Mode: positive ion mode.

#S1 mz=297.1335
LARGE (33-100%)	133.0648 [C9H9O+]
MEDIUM (8-33%)	134.0683 297.1371 [C15H21O6+ precursor]
SMALL (0-8%)	81.0712 83.0504 87.0454 95.0870 105.0714 107.0871 109.1024 123.0814 123.1182 232.9318 250.9423
-> Likely formula C15H20O6 ([M+H]+, ion C15H21O6+). Confidence 0.83. tR 282 s.

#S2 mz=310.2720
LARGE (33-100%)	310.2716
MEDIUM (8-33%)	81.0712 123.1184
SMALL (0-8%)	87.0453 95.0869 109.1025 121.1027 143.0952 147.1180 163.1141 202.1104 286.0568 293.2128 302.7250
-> Tentative composition C17H37NNaO2+. Another ion of the same compound would help confirm this. tR 282 s.

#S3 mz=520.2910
LARGE (33-100%)	119.0857 [C9H11+] 129.0547 [C6H9O3+] 133.0649 [C9H9O+] 135.0805 [C9H11O+] 149.0597 [C9H9O2+] 443.2062 [C25H31O7+ loss of C3H11NO] 444.2095
MEDIUM (8-33%)	81.0341 [C5H5O+] 83.0498 [C5H7O+] 99.0444 [C5H7O2+] 111.0444 [C6H7O2+] 133.1012 [C10H13+]
SMALL (0-8%)	85.0290 [C4H5O2+] 149.0961 [C10H13O+]
-> Likely formula C28H38O8 ([M+NH4]+, ion C28H42NO8+). Confidence 0.77. tR 283 s.

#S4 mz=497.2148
LARGE (33-100%)	497.2145 [C26H34NaO8+ precursor]
MEDIUM (8-33%)	422.1698 [C23H27NaO6+•]
SMALL (0-8%)	81.0710 423.1742 454.1602 [C23H27NaO8+•] 455.1721 465.1884 [C25H30NaO7+ loss of CH4O] 466.1914 467.2029 [C25H32NaO7+ loss of CH2O]
-> Likely formula C26H34O8 ([M+Na]+, ion C26H34NaO8+). Confidence 0.75. tR 283 s.

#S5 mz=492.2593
LARGE (33-100%)	119.0857 [C9H11+] 129.0547 [C6H9O3+] 133.0649 [C9H9O+] 135.0805 [C9H11O+] 149.0597 [C9H9O2+] 443.2061 [C25H31O7+ loss of CH7NO] 444.2092
MEDIUM (8-33%)	81.0340 [C5H5O+] 83.0497 [C5H7O+] 99.0447 [C5H7O2+] 105.0703 [C8H9+] 111.0444 [C6H7O2+] 133.1013 [C10H13+] 134.0684
-> Likely formula C26H34O8 ([M+NH4]+, ion C26H38NO8+). Confidence 0.85. tR 283 s.

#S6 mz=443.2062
LARGE (33-100%)	133.0650 [C9H9O+] 135.0805 [C9H11O+]
MEDIUM (8-33%)	83.0498 [C5H7O+] 99.0447 [C5H7O2+] 105.0703 [C8H9+] 107.0858 [C8H11+] 111.0443 [C6H7O2+] 119.0858 [C9H11+] 129.0547 [C6H9O3+] 133.1012 [C10H13+] 136.0841 149.0598 [C9H9O2+] 443.2049 [C25H31O7+ precursor]
SMALL (0-8%)	163.0775
-> Tentative composition C25H31O7+. Confidence 0.70. tR 283 s.

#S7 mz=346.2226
LARGE (33-100%)	81.0714 91.0548 [C7H7+] 113.0600 [C6H9O2+] 123.1185 175.0989 [C11H13NO+•] 202.1105 254.2489
MEDIUM (8-33%)	83.0869 95.0869 121.1020 [C9H13+] 143.0953 145.0506 [C6H9O4+] 189.1141 256.2672
-> Tentative composition C17H32NO6+. Confidence 0.51. tR 284 s.

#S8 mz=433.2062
LARGE (33-100%)	155.0703 [C8H11O3+] 433.2063 [C20H33O10+ precursor]
MEDIUM (8-33%)	83.0499 [C5H7O+] 111.0445 [C6H7O2+] 119.0858 [C9H11+] 135.0805 [C9H11O+] 156.0739 173.0812 [C8H13O4+] 217.1067 [C10H17O5+] 389.1819 [C18H29O9+ loss of C2H4O]
SMALL (0-8%)	109.0662 123.1185 127.0770 129.0563
-> Tentatively 1,4,7,14,17,20-hexaoxacyclohexacosane-8,13,21,26-tetrone, O=C1CCCCC(=O)OCCOCCOC(=O)CCCCC(=O)OCCOCCO1 (C20H32O10, [M+H]+). Likely class: Carboxylic acids and derivatives. Confidence 0.63. tR 285 s.
Possible structures for C20H32O10 [M+H]+ (probability): 0.63 1,4,7,14,17,20-hexaoxacyclohexacosane-8,13,21,26-tetrone, O=C1CCCCC(=O)OCCOCCOC(=O)CCCCC(=O)OCCOCCO1; 0.37 something else

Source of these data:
Species: Zea mays
Instrument: Q-Exactive
Health: infected
Method: Q-Exactive LC-MS/MS
Dataset: 3D-Maize I
Tags: Maize, Metabolomics, LC-MS/MS
Accession: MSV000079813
